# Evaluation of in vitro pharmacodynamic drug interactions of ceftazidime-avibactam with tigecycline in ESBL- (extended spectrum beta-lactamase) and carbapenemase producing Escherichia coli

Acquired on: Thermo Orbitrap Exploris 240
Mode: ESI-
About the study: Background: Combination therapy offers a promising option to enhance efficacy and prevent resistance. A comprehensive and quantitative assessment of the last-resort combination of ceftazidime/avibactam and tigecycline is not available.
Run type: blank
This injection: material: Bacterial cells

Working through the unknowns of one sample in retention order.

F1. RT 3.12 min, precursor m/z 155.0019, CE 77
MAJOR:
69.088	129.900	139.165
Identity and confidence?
Tentative composition C3H7O5S-. This scan alone may not settle the call. Some main peaks are unassigned, so the spectrum may be mixed.

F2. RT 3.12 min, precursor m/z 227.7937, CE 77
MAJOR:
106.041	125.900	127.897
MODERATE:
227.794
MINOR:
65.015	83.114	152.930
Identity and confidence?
Reads as inorganic or metal-containing ion. The spectrum may be mixed.

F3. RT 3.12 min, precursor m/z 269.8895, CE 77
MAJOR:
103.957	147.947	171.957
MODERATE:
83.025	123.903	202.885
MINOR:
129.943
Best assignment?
Reads as inorganic or metal-containing ion.

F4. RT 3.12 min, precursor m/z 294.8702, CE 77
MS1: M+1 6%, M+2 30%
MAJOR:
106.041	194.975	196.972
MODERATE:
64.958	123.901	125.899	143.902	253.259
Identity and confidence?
Reads as inorganic or metal-containing ion.

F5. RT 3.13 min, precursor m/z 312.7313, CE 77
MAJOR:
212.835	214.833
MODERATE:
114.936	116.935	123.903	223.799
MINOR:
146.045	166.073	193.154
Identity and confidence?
Reads as inorganic or metal-containing ion.

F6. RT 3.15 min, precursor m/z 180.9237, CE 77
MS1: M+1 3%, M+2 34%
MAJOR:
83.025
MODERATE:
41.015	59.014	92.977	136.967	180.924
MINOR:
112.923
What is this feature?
Formula: undetermined. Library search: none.

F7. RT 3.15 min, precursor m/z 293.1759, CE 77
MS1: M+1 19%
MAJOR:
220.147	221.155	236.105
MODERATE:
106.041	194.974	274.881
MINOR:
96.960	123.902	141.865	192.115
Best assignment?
Tentative formulas, best first: C17H25O4- 0.88. Top candidate: [M+CH3COO]- of C15H22O2. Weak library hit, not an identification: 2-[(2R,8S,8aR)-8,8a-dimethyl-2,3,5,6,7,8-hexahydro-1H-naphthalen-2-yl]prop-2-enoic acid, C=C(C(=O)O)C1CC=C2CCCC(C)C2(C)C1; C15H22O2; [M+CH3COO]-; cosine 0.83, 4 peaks.

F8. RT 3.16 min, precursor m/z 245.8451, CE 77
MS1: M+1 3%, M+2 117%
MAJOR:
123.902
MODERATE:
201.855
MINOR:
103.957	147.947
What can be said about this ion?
Reads as inorganic or metal-containing ion.

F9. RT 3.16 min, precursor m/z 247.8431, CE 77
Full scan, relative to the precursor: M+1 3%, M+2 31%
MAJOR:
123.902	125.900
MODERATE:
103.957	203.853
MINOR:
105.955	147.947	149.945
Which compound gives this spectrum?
Reads as inorganic or metal-containing ion.

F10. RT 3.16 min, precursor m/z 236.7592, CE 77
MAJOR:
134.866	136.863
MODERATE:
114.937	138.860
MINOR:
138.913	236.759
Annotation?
Reads as inorganic or metal-containing ion.

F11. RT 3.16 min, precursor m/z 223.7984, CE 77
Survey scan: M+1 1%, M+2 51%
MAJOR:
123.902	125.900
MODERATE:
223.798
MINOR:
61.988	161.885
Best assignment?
Reads as inorganic or metal-containing ion.

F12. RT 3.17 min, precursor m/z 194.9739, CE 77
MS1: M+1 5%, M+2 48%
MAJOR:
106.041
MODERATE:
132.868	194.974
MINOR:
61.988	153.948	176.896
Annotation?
Reads as inorganic or metal-containing ion. This scan alone may not settle the call.

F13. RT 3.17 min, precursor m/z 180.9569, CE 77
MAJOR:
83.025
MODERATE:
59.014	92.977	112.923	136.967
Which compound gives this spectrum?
Tentative formulas, best first: C4H3Cl2N2O2- 0.27. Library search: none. The spectrum may be mixed.

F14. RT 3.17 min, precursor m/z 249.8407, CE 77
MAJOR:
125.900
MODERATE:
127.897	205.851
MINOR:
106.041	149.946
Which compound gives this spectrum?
Reads as inorganic or metal-containing ion.

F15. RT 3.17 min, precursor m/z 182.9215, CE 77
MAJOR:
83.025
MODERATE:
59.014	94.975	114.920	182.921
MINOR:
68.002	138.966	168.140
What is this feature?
Formula: undetermined. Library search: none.

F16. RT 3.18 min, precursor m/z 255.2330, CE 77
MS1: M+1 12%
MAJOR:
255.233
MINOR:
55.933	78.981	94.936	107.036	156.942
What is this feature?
Tentative composition C16H31O2-.

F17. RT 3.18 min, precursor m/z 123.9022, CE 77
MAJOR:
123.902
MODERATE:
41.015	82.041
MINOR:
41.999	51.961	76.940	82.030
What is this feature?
Formula: undetermined. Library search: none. The spectrum may be mixed.

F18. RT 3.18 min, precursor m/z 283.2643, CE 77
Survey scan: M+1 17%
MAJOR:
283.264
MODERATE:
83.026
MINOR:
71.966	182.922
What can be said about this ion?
Tentative composition C18H35O2-.

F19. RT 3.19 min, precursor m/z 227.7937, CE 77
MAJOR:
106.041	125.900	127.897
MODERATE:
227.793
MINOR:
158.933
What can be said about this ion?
Reads as inorganic or metal-containing ion. The spectrum may be mixed.

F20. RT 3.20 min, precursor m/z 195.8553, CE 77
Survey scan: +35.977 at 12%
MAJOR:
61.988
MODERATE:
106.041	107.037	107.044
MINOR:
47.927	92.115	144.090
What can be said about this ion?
Formula: undetermined. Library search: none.

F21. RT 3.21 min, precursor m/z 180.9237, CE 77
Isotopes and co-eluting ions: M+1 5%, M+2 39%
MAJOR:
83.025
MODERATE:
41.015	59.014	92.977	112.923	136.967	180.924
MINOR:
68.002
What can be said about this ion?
Formula: undetermined. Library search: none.

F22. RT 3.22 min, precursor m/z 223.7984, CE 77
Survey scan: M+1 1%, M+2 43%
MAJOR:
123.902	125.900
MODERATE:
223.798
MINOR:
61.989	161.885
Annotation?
Reads as inorganic or metal-containing ion.

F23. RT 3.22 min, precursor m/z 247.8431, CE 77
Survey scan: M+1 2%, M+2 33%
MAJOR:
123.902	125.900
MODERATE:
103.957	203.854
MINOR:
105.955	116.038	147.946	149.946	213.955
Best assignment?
Reads as inorganic or metal-containing ion.

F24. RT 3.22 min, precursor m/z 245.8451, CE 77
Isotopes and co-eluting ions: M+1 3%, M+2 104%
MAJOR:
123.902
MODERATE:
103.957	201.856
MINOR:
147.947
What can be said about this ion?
Reads as inorganic or metal-containing ion.

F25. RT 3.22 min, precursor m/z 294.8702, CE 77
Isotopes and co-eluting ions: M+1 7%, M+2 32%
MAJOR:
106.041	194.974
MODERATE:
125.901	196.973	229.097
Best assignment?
Reads as inorganic or metal-containing ion.

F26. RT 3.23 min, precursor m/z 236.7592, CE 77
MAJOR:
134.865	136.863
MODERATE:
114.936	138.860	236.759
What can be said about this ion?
Reads as inorganic or metal-containing ion.

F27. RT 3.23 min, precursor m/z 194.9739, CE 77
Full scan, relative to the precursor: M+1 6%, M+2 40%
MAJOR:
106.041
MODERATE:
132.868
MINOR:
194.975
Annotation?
Reads as inorganic or metal-containing ion. This scan alone may not settle the call.

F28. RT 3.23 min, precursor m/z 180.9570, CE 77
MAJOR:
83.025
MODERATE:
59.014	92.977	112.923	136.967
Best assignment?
Tentative formulas, best first: C4H3Cl2N2O2- 0.36. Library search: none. The spectrum may be mixed.

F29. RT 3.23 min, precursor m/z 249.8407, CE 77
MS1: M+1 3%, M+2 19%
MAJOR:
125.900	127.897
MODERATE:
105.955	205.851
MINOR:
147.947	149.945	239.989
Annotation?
Reads as inorganic or metal-containing ion.

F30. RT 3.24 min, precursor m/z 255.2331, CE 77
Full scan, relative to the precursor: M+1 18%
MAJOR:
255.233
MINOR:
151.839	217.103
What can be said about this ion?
Tentative composition C16H31O2-. This scan alone may not settle the call.

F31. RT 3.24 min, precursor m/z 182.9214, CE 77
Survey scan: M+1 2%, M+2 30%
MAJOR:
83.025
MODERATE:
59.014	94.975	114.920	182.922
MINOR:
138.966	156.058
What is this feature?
Formula: undetermined. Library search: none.

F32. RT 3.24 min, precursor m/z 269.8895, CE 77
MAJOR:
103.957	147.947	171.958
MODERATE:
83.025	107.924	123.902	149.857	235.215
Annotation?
Reads as inorganic or metal-containing ion.

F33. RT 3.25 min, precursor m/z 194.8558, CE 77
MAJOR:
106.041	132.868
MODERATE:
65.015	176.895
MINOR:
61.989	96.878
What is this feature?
Reads as inorganic or metal-containing ion. This scan alone may not settle the call. The spectrum may be mixed.

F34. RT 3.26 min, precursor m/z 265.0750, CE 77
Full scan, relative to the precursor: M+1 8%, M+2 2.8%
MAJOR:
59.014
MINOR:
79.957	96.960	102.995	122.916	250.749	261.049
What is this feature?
Tentative composition C10H17O6S-. This scan alone may not settle the call.
Assigned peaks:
59.014 C2H3O2-
96.960 HO4S-
